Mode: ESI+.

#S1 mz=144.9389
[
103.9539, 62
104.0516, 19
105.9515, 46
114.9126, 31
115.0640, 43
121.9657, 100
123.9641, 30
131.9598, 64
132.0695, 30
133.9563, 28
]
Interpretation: Reads as inorganic or metal-containing ion. RT = 8.0 min

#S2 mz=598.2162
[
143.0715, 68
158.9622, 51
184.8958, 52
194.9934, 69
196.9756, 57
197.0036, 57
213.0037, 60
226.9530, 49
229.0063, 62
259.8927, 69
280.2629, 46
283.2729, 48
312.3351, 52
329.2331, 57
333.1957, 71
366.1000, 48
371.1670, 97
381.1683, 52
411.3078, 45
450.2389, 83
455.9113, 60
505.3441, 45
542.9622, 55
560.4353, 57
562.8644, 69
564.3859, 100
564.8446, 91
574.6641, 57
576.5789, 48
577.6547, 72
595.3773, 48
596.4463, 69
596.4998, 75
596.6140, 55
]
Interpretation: Ion formula probably C27H36NO14+. A better scan would help confirm this. Some main peaks are unassigned, so the spectrum may be mixed. RT = 8.0 min

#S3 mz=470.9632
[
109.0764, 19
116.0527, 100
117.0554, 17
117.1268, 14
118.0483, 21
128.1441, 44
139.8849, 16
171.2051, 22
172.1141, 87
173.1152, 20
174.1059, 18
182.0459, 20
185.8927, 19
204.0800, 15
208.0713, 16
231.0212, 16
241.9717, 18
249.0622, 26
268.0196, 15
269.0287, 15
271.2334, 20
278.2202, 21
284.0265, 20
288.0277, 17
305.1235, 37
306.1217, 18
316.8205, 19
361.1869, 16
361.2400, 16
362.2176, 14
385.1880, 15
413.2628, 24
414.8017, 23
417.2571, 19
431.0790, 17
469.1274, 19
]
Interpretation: By mass alone: 128.1441 C8H18N+, 118.0483 C4H8NO3+, 117.1268 C7H17O+. No confident formula. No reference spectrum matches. RT = 8.1 min

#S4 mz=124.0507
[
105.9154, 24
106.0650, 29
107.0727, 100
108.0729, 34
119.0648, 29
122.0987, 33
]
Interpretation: Ion formula probably C5H6N3O+. Some main peaks are unassigned, so the spectrum may be mixed. RT = 8.1 min

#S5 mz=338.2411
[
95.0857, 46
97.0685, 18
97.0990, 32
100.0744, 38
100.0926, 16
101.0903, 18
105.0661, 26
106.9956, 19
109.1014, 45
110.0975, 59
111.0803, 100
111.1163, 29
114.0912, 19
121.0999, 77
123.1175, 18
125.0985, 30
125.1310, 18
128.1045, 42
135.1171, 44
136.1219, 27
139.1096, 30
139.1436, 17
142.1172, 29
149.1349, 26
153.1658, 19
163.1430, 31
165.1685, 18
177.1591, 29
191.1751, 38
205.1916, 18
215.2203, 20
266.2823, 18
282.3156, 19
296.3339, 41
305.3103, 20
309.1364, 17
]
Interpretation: By mass alone: 163.1430 C7H19N2O2+, 153.1658 C11H21+, 125.1310 C9H17+, 111.1163 C8H15+, 110.0975 C7H12N+. No confident formula. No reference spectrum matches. RT = 8.3 min

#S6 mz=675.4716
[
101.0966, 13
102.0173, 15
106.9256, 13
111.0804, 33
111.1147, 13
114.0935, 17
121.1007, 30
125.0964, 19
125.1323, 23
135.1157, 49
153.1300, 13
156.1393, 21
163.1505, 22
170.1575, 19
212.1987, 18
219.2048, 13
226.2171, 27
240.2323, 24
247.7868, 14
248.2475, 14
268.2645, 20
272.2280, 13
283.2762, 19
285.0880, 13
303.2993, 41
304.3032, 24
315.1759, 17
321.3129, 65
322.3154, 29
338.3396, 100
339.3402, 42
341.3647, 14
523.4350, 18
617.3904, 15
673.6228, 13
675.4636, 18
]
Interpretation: By mass alone: 163.1505 C12H19+, 125.1323 C9H17+, 114.0935 C6H12NO+, 102.0173 C3H4NO3+. No confident formula. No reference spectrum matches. RT = 8.3 min

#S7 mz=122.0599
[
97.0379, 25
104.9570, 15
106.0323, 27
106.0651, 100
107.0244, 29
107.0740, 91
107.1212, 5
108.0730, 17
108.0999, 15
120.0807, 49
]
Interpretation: Ion formula probably C7H8NO+. Some main peaks are unassigned, so the spectrum may be mixed. RT = 8.3 min

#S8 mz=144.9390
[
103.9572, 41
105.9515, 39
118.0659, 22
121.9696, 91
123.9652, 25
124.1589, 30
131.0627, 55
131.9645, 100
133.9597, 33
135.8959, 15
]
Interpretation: Reads as inorganic or metal-containing ion. RT = 8.4 min

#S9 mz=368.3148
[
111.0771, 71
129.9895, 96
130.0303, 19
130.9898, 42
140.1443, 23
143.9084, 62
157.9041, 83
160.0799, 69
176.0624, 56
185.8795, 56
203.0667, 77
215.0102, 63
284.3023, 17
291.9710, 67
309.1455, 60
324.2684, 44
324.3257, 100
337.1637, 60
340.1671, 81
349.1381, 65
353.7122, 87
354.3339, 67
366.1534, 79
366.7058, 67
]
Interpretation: Losses from the precursor: CO2 to 324.3257. By mass alone: 140.1443 C9H18N+. No confident formula. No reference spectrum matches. RT = 8.5 min

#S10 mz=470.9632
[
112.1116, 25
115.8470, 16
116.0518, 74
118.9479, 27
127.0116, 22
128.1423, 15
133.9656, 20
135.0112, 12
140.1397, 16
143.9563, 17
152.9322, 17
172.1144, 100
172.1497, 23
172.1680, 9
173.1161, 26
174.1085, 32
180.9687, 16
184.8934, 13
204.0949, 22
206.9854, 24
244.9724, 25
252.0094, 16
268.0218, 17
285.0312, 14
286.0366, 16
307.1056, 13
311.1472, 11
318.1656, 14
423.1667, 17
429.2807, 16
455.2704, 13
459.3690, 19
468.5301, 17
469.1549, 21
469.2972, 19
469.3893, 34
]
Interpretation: By mass alone: 128.1423 C8H18N+, 112.1116 C7H14N+. No confident formula. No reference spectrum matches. RT = 8.7 min

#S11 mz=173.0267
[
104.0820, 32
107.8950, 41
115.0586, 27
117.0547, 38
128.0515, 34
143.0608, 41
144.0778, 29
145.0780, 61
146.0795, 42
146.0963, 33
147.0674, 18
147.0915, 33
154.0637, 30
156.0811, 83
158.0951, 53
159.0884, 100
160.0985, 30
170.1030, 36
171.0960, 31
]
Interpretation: No confident formula. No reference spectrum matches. RT = 8.8 min

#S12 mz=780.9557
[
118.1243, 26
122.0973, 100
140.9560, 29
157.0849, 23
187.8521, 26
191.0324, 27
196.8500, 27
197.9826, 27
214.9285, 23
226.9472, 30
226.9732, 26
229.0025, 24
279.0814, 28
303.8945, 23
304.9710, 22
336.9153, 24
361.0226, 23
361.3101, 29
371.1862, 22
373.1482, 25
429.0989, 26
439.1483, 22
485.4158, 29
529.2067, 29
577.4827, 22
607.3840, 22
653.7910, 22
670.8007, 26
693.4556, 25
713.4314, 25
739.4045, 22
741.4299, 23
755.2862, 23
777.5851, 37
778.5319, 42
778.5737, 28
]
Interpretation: By mass alone: 122.0973 C8H12N+, 118.1243 C6H16NO+. No confident formula. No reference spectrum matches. RT = 8.9 min

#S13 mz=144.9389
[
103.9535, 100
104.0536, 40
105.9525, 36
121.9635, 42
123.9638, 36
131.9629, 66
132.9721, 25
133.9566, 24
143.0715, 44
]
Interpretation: Reads as inorganic or metal-containing ion. RT = 9.0 min

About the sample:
Instrument: maXis
Preparation in this study: Compounds diluted from 10 mM DMSO stock to 10 µM in methanol; Kinetex C18 column, 7 min water-acetonitrile gradient with 0.1% formic acid; maXis qTOF, positive ESI, data-dependent MS/MS.
Method: Bruker maXis qTOF, positive ESI, C18 reversed phase LC-MS/MS
Run type: standard
Study: NIH Natural Products Library
Accession: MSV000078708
